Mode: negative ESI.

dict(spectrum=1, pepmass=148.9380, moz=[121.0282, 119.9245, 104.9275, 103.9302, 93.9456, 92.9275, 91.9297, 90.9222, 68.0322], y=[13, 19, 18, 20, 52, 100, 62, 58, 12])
Reads as inorganic or metal-containing ion. Confidence 0.80. The spectrum may be mixed. Eluted at 159 s. Energy setting: 21.5.

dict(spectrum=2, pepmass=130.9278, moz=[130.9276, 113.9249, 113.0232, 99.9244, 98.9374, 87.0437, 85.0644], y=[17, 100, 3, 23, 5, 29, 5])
Reads as inorganic or metal-containing ion. Confidence 0.80. Eluted at 160 s. Energy setting: 21.5.

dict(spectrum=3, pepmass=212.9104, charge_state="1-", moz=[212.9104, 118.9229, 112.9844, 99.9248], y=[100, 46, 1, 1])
Reads as inorganic or metal-containing ion. Confidence 0.80. Eluted at 166 s. Energy setting: 21.5.

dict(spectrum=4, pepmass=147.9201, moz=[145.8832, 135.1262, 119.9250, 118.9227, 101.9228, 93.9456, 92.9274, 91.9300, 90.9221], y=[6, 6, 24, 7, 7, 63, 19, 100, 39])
Reads as inorganic or metal-containing ion. Confidence 0.80. Eluted at 158 s. Energy setting: 21.5.

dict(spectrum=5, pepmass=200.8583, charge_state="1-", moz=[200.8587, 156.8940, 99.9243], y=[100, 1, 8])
Reads as inorganic or metal-containing ion. A better scan would help confirm this. Confidence 0.78. Eluted at 157 s. Energy setting: 21.5.

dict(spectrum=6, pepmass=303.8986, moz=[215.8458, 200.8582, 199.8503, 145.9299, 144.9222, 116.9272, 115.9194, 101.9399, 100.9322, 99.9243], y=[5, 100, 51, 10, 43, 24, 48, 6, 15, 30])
Reads as inorganic or metal-containing ion. Confidence 0.80. Eluted at 159 s. Energy setting: 21.5.

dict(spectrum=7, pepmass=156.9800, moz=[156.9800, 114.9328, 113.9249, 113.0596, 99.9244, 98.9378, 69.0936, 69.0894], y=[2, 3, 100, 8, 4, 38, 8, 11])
Reads as inorganic or metal-containing ion. Confidence 0.80. Eluted at 165 s. Energy setting: 21.5.

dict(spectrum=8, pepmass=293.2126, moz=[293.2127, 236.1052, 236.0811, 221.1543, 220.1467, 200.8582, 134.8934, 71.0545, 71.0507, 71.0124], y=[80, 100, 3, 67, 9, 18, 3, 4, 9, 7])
Best ion formula, uncertain: C18H29O3-. The call may need more than this one scan. The spectrum may be mixed. Eluted at 159 s. Energy setting: 21.5.

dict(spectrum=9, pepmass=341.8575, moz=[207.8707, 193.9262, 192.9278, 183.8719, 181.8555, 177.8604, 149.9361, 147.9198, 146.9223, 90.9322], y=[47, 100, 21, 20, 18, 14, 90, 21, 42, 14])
Reads as inorganic or metal-containing ion. Confidence 0.80. Eluted at 163 s. Energy setting: 21.5.

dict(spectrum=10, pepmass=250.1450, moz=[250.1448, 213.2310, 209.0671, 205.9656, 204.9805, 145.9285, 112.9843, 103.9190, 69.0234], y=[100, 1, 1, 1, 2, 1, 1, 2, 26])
Reads as inorganic or metal-containing ion. A better scan would help confirm this. Confidence 0.78. Eluted at 161 s. Energy setting: 21.5.

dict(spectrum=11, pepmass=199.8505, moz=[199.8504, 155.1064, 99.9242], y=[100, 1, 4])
Reads as inorganic or metal-containing ion. A better scan would help confirm this. Confidence 0.78. Eluted at 168 s. Energy setting: 21.5.

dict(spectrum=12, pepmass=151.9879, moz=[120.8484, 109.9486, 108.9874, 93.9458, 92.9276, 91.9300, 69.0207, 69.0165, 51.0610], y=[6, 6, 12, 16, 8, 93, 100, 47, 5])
Reads as inorganic or metal-containing ion. A better scan would help confirm this. Confidence 0.78. Eluted at 167 s. Energy setting: 21.5.

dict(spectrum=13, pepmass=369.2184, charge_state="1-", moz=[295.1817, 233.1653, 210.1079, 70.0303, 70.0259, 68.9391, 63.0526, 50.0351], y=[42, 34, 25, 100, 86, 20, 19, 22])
Best ion formula, uncertain: C22H29N2O3-. A better scan would help confirm this. Confidence 0.69. Eluted at 160 s. Energy setting: 21.5.
Peak formulas, by exact mass: 295.1817 = C19H23N2O- (C3H6O2 lost) | 233.1653 = C14H21N2O- | 70.0303 = C3H4NO-

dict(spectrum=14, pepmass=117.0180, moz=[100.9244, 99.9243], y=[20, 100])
Reads as inorganic or metal-containing ion. A better scan would help confirm this. Confidence 0.78. The spectrum may be mixed. Eluted at 160 s. Energy setting: 21.5.

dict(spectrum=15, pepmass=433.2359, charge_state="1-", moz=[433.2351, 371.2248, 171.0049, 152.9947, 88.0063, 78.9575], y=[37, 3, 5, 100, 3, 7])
Composition C21H38O7P-; not identified further. A better scan would help confirm this. Eluted at 162 s. Energy setting: 21.5.

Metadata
Source: Solanum lycopersicum
MS platform: Thermo Q Exactive Plus Orbitrap
Extract: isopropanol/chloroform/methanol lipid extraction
Material: roots
Method: C30 reversed phase, negative mode
Strain: Moneymaker
Treatment: control (no waterlogging)
Sample: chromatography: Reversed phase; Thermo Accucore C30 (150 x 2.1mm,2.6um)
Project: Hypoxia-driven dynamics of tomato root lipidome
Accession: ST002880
